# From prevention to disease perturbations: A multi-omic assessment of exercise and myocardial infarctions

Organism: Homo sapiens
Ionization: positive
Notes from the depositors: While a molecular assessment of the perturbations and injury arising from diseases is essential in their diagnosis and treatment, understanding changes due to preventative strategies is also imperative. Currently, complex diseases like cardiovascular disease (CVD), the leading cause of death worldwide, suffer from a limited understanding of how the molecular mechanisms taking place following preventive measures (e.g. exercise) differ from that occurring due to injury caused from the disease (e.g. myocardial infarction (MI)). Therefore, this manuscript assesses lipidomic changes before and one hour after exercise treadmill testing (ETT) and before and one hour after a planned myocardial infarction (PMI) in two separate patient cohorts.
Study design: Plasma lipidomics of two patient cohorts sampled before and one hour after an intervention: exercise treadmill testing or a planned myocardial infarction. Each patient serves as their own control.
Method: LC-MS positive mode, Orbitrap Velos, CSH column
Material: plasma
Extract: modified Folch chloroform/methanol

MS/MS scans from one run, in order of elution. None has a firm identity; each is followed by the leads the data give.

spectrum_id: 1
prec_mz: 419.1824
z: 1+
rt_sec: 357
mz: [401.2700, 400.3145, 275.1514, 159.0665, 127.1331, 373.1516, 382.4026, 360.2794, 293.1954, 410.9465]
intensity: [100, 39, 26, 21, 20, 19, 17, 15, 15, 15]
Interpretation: Ion formula probably C24H28NaO5+. Another ion of the same compound would help confirm this. Some main peaks are unassigned, so the spectrum may be mixed.

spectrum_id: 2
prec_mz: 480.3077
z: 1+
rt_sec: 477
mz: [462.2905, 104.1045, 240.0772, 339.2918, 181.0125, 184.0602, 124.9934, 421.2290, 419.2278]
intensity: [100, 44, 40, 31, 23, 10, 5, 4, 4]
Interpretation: Ion formula probably C23H47NO7P+.

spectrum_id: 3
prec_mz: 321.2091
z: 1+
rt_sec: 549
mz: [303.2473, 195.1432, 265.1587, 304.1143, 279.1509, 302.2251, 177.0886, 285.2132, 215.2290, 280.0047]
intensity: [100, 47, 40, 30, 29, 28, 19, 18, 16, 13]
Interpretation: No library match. Formula: undetermined.

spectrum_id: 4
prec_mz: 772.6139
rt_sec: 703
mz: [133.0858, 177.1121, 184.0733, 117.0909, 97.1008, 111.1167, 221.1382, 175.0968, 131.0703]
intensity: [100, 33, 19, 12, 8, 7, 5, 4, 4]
assignment: ["C6H13O3+", "C8H17O4+", "C9H12O4+•", "C6H13O2+", "C7H13+", "C8H15+", "C10H21O5+", null, null]
Interpretation: Tentatively CCCCCCCCCCCCCCCCCCOCCOCCOCCOCCOCCOCCOCCOCCOCCOCCOCCO or a related isomer (C40H82O12, [M+NH4]+). Class: Organooxygen compounds.
Possible structures for C40H82O12 [M+NH4]+ (probability): CCCCCCCCCCCCCCCCCCOCCOCCOCCOCCOCCOCCOCCOCCOCCOCCOCCO (60%); none of these (40%)

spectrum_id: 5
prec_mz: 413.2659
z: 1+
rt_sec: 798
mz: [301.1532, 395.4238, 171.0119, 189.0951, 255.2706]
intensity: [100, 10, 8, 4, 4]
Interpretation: Ion formula probably C24H38NaO4+. This scan alone may not settle the call.

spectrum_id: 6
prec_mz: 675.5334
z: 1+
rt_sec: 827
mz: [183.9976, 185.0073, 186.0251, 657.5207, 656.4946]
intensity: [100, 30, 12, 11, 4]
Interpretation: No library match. Ranked ion formulas (unconfirmed): C37H75N2O6S+ (92% of fragment height).

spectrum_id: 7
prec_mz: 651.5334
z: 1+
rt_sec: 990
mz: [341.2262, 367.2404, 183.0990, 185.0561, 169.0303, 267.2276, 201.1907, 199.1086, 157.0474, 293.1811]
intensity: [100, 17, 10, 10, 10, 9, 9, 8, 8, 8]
assignment: ["C26H29+", null, null, null, null, null, null, null, null, null]
Interpretation: C43H71O4+; most likely C43H72O5 as [M+H-H2O]+. No structure assigned. Class: Glycerolipids. This scan alone may not settle the call.

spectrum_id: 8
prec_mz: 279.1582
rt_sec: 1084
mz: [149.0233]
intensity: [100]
assignment: ["C8H5O3+"]
Interpretation: C16H23O4+; most likely C16H22O4 as [M+H]+. No structure assigned. Class: Benzene and substituted derivatives.
Possible structures for C16H22O4 [M+H]+ (probability): Dibutyl phthalate, CCCCOC(=O)c1ccccc1C(=O)OCCCC (27%); Diisobutyl phthalate, CC(C)COC(=O)c1ccccc1C(=O)OCC(C)C (7%); Octyl hydrogen phthalate, CCCCCCCCOC(=O)c1ccccc1C(=O)O (7%); none of these (59%)

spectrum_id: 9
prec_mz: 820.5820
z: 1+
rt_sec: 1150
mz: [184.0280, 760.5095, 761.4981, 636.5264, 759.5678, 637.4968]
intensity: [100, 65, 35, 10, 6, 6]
assignment: ["C8H9O3P+•", null, null, null, "C46H80O6P+ (CH3NO2 lost)", null]
Interpretation: Ion formula probably C47H83NO8P+.

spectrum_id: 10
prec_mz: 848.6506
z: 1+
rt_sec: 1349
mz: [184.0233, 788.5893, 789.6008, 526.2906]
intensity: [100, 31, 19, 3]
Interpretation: Ion formula probably C50H91NO7P+. This scan alone may not settle the call.

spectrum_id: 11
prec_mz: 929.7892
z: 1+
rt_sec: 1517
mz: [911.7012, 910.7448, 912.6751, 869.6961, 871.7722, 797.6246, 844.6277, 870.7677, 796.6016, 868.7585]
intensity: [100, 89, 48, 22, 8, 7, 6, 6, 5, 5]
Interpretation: Ion formula probably C57H105N2O7+. Another ion of the same compound would help confirm this.

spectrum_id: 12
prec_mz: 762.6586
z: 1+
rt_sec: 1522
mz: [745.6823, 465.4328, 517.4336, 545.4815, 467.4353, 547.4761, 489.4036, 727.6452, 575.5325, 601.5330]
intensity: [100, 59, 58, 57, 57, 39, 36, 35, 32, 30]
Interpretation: Ion formula probably C47H88NO6+.

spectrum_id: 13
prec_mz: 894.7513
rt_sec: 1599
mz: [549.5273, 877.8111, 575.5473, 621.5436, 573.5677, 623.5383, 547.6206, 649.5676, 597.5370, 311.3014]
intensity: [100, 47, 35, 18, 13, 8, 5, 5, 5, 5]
assignment: ["C39H67N+•", null, null, "C39H73O5+", null, "C42H71O3+", null, null, null, null]
Interpretation: Composition C57H100NO6+; not identified further. Class: Glycerolipids. This scan alone may not settle the call.

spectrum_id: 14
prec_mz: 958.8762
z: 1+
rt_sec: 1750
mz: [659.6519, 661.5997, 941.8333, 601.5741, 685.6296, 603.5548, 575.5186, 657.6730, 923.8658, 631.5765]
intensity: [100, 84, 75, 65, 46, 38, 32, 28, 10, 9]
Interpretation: Composition C61H116NO6+; not identified further.

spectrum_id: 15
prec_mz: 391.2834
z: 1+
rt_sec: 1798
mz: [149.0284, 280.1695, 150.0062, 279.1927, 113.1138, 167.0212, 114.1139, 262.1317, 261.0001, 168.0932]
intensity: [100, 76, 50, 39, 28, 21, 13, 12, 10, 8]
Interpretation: Ion formula probably C24H39O4+. This scan alone may not settle the call. Some main peaks are unassigned, so the spectrum may be mixed.

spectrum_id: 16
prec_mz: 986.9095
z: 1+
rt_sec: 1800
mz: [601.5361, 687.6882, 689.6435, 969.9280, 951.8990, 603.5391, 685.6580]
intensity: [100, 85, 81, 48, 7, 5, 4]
assignment: [null, null, "C45H85O4+", null, null, null, null]
Interpretation: Composition C63H120NO6+; not identified further. Class: Glycerolipids.

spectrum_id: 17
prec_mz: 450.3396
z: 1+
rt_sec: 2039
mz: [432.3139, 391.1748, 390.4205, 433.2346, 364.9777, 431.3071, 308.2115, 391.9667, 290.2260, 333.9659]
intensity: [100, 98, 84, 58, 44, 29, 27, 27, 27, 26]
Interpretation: Ion formula probably C26H45N2O4+. The selected precursor is its M+1 isotope peak.
